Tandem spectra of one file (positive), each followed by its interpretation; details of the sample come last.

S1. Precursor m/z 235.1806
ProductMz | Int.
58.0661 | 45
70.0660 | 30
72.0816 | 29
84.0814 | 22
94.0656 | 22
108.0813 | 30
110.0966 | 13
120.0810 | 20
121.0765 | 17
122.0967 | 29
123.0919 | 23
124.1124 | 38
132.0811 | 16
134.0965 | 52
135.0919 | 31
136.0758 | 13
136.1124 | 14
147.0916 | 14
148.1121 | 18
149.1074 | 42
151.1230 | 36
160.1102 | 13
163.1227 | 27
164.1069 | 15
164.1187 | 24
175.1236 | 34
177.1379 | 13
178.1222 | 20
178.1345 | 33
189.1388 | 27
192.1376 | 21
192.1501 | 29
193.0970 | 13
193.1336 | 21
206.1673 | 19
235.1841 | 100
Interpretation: Mass differences fit C3H6 to 193.1336, C2H6O to 189.1388. Small ions: 124.1124 C8H14N+, 108.0813 C7H10N+, 70.0660 C4H8N+. The spectrum may be mixed. tR 1.3 min. Collision energy 40.

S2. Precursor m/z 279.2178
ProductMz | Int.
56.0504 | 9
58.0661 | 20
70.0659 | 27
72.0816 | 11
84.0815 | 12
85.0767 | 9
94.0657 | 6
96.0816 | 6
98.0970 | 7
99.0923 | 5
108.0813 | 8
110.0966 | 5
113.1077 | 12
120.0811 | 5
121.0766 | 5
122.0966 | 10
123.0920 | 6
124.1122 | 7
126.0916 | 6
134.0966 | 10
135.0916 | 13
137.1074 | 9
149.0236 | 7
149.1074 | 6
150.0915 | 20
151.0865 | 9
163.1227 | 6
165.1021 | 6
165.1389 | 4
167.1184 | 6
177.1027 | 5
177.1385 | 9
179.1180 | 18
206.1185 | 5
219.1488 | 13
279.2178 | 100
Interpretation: Small ions: 113.1077 C6H13N2+, 84.0815 C5H10N+, 70.0659 C4H8N+. The spectrum may be mixed. tR 1.3 min. Collision energy 40.

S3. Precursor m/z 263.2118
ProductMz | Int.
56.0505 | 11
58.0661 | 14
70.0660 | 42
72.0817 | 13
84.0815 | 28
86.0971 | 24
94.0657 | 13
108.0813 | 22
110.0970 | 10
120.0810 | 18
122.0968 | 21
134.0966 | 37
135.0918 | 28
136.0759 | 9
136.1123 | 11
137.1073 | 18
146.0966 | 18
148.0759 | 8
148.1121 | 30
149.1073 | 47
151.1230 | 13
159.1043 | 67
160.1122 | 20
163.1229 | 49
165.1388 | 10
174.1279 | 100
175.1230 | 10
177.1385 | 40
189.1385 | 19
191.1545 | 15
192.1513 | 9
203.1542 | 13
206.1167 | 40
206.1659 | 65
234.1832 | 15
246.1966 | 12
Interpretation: Small ions: 86.0971 C5H12N+, 84.0815 C5H10N+, 70.0660 C4H8N+. The spectrum may be mixed. tR 1.3 min. Collision energy 40.

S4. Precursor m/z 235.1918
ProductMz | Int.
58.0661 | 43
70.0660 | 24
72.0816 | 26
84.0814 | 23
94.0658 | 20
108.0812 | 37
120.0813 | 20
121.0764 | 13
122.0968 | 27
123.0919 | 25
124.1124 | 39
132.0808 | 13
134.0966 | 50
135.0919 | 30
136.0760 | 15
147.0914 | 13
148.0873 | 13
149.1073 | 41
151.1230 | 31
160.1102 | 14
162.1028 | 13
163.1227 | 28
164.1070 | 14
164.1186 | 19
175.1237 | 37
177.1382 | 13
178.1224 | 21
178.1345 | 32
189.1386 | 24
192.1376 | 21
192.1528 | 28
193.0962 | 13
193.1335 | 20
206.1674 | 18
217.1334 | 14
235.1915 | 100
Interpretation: Small ions: 124.1124 C8H14N+, 108.0812 C7H10N+, 72.0816 C4H10N+. The spectrum may be mixed. tR 1.3 min. Collision energy 40.

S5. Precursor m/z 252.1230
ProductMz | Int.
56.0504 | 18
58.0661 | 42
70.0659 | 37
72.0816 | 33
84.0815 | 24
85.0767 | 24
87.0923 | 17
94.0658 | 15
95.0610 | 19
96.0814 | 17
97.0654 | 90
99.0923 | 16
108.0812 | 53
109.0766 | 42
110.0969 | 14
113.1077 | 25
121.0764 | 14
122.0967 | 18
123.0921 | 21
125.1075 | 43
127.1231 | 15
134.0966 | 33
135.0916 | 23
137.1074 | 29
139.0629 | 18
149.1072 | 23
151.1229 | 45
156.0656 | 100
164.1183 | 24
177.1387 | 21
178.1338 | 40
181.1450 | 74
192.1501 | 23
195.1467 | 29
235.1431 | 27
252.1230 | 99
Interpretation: Best ion formula, uncertain: C13H18NO4+. This spectrum alone may not be enough to confirm it. The spectrum may be mixed. tR 1.4 min. Collision energy 40.

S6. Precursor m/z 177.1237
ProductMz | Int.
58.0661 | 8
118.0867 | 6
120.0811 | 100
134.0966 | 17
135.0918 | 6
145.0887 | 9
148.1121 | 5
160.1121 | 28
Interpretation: Small ions: 118.0867 C5H12NO2+. The spectrum may be mixed. tR 1.4 min. Collision energy 40.

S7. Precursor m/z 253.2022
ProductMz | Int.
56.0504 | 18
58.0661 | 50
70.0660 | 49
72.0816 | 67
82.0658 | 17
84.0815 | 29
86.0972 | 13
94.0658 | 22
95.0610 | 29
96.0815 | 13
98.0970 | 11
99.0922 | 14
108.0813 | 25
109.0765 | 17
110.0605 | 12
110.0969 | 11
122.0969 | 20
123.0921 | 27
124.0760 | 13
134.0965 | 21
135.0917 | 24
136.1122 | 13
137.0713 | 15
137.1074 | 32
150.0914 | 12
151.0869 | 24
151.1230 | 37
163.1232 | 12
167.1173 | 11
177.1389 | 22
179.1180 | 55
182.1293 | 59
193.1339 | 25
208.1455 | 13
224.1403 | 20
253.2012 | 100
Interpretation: Small ions: 137.1074 C8H13N2+, 72.0816 C4H10N+, 70.0660 C4H8N+. The spectrum may be mixed. tR 1.4 min. Collision energy 40.

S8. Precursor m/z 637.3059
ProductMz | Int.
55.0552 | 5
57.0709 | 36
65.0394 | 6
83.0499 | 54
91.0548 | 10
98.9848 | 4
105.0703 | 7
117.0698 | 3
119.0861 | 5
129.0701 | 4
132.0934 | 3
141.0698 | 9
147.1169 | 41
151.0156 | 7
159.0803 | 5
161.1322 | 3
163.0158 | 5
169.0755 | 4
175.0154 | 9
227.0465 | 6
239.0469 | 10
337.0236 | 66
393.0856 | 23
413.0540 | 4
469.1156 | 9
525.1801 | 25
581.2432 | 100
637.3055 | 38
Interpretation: Best ion formula, uncertain: C33H51O8P2+. tR 1.4 min. Collision energy 40.

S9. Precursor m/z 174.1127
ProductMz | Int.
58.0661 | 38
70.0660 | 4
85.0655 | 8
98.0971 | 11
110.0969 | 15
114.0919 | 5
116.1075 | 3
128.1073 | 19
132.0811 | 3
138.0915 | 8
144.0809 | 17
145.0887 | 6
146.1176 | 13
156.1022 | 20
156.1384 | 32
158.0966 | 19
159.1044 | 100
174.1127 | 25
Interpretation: C8H16NO3+; most likely C8H15NO3 as [M+H]+. No structure assigned. The spectrum may be mixed. tR 1.4 min. Collision energy 40.

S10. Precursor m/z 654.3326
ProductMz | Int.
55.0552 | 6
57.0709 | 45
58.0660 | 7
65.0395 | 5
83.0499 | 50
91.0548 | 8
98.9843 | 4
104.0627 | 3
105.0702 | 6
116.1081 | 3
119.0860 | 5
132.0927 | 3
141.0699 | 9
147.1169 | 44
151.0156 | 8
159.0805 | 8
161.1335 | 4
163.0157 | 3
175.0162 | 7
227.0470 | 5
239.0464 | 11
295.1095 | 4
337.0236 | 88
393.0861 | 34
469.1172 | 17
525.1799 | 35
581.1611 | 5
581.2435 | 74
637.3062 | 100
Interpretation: [M+NH4]+ of C33H50O8P2; best candidate, uncertain: CC(C)(C)c1ccc(OP2(=O)OCC3(CO2)COP(=O)(Oc2ccc(C(C)(C)C)cc2C(C)(C)C)OC3)c(C(C)(C)C)c1. tR 1.4 min. Collision energy 40.
Candidates for C33H50O8P2 [M+NH4]+, with the chance of each: CC(C)(C)c1ccc(OP2(=O)OCC3(CO2)COP(=O)(Oc2ccc(C(C)(C)C)cc2C(C)(C)C)OC3)c(C(C)(C)C)c1 51%; other 49%

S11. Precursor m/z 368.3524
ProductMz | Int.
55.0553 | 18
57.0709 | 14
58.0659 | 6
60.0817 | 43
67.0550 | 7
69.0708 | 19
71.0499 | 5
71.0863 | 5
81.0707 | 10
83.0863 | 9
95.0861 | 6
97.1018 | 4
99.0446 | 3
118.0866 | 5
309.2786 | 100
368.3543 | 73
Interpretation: Best ion formula, uncertain: C23H46NO2+. tR 1.4 min. Collision energy 40.

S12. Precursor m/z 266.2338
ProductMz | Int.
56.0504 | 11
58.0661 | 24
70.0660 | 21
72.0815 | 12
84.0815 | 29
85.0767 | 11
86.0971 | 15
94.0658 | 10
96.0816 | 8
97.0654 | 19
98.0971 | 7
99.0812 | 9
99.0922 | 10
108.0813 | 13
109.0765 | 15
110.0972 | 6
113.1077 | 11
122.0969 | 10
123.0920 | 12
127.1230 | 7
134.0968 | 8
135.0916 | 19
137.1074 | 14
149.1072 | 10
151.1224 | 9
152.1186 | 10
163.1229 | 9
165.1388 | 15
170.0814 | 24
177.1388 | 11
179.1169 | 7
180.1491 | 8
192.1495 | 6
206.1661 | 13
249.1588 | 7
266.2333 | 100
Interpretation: Small ions: 137.1074 C8H13N2+, 123.0920 C7H11N2+, 109.0765 C6H9N2+. The spectrum may be mixed. tR 1.4 min. Collision energy 40.

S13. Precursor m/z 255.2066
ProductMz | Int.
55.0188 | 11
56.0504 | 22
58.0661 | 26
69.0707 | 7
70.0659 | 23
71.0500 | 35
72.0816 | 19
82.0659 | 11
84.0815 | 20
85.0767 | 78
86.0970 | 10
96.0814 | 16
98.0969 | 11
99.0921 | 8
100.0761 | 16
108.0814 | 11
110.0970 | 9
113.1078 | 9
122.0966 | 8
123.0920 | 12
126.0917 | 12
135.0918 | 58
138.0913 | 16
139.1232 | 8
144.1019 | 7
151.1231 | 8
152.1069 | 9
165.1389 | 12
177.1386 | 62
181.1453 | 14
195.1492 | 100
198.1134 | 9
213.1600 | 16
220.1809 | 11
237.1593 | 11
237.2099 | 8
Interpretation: Small ions: 85.0767 C4H9N2+, 71.0500 C4H7O+, 70.0659 C4H8N+. The spectrum may be mixed. tR 1.4 min. Collision energy 40.

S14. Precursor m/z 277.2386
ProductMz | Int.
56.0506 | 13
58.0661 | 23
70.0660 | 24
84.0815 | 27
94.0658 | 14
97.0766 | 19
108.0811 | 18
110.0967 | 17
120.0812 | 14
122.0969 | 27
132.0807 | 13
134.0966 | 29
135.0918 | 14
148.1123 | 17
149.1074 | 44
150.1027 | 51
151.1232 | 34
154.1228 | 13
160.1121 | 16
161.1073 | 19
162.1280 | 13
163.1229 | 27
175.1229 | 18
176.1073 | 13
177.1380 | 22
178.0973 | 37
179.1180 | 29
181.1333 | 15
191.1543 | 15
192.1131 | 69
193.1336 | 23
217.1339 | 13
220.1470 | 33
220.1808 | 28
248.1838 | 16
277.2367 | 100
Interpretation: Small ions: 151.1232 C9H15N2+, 84.0815 C5H10N+, 70.0660 C4H8N+. The spectrum may be mixed. tR 1.4 min. Collision energy 40.

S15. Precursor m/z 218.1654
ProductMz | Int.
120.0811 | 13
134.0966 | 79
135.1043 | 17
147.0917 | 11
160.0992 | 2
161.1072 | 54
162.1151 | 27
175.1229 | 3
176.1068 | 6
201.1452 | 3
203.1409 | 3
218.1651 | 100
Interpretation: Best ion formula, uncertain: C13H20N3+. tR 1.5 min. Collision energy 40.

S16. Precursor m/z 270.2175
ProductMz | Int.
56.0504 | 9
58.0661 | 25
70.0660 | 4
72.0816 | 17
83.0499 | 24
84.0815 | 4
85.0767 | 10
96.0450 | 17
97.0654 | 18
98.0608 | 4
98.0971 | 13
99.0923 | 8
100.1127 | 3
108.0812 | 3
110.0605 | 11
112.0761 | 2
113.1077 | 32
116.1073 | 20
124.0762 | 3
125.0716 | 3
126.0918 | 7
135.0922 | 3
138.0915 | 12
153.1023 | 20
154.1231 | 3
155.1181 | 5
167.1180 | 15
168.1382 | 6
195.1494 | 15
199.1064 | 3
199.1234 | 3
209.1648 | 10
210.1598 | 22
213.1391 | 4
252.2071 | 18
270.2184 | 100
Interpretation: Mass differences fit H2O to 252.2071. Small ions: 116.1073 C6H14NO+, 113.1077 C6H13N2+, 83.0499 C5H7O+. tR 1.5 min. Collision energy 40.

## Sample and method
Sample origin: Mus musculus
MS platform: Thermo Q Exactive Plus Orbitrap
Sample metadata: time: 8 weeks post-surgery; treatment: transverse aortic constriction; method: positive ion mode, reversed phase C18; material: heart; genotype: hepatocyte-specific Fgf21 knockout (Alb-Cre); chromatography: Reversed phase; ACQUITY UPLC CSH C18 (100 x 2.1mm,1.7um)
Data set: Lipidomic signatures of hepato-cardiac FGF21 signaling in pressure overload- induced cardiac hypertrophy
